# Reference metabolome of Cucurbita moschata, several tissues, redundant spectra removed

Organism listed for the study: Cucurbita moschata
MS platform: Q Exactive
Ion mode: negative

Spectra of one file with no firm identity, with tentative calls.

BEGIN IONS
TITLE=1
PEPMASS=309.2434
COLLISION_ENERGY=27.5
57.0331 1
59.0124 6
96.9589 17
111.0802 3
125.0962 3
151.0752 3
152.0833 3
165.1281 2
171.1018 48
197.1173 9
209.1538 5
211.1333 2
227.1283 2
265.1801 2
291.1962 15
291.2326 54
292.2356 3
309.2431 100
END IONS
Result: Tentative composition C19H33O3-. The call may need more than this one scan.

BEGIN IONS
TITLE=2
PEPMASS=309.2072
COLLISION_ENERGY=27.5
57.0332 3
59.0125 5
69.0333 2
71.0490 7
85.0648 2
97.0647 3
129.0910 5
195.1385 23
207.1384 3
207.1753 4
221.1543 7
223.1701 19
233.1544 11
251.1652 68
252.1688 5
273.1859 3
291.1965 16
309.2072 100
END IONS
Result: Tentative composition C18H29O4-. The call may need more than this one scan. Confidence 0.72.
Assigned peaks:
  m/z 207.1753 C14H23O-
  m/z 223.1701 C14H23O2- (C4H6O2 lost)
  m/z 233.1544 C15H21O2- (C3H8O2 lost)
  m/z 251.1652 C15H23O3- (C3H6O lost)
  m/z 291.1965 C18H27O3- (H2O lost)
  m/z 309.2072 precursor

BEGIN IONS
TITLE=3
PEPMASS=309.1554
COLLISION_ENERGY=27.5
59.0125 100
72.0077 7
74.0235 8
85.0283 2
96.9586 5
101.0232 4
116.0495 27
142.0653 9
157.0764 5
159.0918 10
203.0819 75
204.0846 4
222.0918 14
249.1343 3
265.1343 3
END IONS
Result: Tentative composition C13H25O8-.

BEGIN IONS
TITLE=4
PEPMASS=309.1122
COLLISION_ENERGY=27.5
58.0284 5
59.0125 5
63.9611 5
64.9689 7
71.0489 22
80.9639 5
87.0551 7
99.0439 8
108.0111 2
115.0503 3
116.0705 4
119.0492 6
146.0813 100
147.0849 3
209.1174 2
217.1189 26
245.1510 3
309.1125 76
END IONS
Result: Tentative formulas, best first: C14H18ClN4O2- 0.15. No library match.

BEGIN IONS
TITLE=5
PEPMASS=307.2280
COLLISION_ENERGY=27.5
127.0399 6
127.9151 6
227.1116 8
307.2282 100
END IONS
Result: Tentative composition C19H31O3-.

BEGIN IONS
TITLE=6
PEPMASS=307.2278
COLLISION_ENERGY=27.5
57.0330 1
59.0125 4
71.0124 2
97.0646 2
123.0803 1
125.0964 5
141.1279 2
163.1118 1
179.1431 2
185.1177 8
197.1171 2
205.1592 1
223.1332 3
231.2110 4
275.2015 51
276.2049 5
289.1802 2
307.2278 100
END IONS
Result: Precursor loses CH4O to 275.2015. Tentative formulas, best first: C19H31O3- 0.27. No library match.

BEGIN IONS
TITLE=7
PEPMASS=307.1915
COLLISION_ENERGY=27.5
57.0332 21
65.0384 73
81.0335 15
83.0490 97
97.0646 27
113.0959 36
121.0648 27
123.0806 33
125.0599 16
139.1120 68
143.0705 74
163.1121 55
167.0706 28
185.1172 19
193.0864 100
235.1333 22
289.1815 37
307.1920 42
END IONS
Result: Tentative composition C18H27O4-.

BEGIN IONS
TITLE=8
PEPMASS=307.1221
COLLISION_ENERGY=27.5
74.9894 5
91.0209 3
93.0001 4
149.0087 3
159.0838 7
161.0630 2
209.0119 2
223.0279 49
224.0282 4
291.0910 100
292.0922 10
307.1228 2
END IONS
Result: Tentative formulas, best first: C16H20ClN2O2- 0.13. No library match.

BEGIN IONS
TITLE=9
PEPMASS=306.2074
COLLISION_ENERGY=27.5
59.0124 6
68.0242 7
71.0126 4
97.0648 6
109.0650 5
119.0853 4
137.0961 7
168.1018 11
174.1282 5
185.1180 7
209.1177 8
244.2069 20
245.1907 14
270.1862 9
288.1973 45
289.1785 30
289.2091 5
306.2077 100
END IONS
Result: Ion C18H28NO3-, likely [M-H]- of C18H29NO3; structure open.

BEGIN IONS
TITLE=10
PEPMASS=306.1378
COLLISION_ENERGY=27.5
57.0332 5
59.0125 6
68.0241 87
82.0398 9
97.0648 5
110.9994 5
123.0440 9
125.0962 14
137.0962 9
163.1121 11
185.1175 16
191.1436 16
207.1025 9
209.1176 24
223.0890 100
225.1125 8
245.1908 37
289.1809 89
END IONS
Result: Tentatively Tebuconazole, CC(C)(C)C(O)(CCc1ccc(Cl)cc1)Cn1cncn1 (C16H22ClN3O, [M-H]-).

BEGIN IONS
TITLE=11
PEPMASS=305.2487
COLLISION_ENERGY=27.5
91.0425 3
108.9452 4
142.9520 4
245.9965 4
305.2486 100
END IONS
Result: Tentative composition C20H33O2-.

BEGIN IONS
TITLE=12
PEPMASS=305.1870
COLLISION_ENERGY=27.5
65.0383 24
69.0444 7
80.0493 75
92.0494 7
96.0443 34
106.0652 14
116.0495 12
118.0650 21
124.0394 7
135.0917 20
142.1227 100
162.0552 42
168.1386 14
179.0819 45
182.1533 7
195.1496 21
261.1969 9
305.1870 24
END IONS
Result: Tentative composition C17H25N2O3-.

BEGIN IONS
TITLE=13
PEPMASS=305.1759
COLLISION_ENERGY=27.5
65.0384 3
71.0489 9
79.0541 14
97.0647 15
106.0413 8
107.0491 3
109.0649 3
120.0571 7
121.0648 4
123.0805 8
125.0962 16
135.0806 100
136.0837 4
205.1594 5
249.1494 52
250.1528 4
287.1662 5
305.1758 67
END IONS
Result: Low-mass fragments fit 120.0571 C6H6N3-, 106.0413 C5H4N3-. No formula scored well. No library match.

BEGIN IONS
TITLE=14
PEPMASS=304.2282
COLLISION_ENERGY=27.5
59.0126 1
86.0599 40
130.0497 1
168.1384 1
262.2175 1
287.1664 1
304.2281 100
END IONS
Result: Ion C19H30NO2-, likely [M-H]- of C19H31NO2; structure open.

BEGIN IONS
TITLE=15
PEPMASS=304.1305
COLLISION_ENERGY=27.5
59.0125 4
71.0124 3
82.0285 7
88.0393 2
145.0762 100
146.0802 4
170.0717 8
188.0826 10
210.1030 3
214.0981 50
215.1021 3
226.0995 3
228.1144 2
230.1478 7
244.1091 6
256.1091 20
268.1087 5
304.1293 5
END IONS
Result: Ion C15H18N3O4-, likely [M-H]- of C15H19N3O4; structure open.

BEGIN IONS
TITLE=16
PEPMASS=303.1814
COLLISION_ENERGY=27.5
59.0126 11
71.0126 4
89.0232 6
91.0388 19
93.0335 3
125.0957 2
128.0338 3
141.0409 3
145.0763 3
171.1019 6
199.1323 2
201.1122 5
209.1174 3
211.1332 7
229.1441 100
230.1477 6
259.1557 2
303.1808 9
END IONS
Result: Ion formula C15H27O6-; adduct and structure open.

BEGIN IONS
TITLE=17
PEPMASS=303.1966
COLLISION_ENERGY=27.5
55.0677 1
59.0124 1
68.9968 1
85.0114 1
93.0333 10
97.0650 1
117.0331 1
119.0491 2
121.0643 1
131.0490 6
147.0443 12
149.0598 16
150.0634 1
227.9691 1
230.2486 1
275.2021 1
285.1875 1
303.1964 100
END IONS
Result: Tentative composition C19H27O3-.

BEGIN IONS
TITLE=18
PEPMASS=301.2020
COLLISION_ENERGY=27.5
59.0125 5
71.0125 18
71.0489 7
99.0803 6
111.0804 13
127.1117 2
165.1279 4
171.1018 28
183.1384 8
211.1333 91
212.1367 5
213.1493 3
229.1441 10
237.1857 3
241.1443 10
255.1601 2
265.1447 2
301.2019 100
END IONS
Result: Ion formula C16H29O5-; adduct and structure open.

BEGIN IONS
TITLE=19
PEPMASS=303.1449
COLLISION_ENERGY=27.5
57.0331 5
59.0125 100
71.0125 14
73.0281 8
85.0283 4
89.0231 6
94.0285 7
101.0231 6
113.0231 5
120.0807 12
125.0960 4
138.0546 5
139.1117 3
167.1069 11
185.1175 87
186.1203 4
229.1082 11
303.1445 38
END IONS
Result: Ion formula C14H23O7-; adduct and structure open.

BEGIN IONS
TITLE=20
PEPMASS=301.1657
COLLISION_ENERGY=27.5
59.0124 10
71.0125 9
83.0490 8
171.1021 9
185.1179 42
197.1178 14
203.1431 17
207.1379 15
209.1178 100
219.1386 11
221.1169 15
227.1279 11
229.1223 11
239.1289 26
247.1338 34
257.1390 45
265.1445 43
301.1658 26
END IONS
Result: Ion formula C15H25O6-; adduct and structure open.

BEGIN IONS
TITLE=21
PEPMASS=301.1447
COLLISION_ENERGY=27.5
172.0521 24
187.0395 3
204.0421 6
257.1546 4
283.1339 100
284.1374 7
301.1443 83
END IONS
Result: Precursor loses H2O to 283.1339. Tentative formulas, best first: C18H21O4- 0.94. Top candidate: [M-H]- of C18H22O4. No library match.

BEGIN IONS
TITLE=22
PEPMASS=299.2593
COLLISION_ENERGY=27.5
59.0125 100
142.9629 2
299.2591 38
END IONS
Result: Tentative composition C18H35O3-.

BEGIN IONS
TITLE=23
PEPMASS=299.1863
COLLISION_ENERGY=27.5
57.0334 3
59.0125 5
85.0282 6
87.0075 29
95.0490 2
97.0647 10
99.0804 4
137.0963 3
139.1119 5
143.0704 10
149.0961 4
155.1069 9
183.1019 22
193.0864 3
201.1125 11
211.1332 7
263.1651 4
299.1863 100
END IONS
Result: Tentative composition C16H27O5-. The call may need more than this one scan.

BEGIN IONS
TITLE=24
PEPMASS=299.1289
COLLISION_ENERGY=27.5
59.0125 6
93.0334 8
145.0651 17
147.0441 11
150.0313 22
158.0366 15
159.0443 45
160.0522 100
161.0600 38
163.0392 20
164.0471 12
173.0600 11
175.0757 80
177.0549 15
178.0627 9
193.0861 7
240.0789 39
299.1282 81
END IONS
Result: Ion formula C18H19O4-; adduct and structure open.

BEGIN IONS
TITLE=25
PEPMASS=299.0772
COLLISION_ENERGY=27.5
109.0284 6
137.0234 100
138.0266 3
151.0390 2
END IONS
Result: Ion C13H15O8-, likely [M-H]- of C13H16O8; structure open.
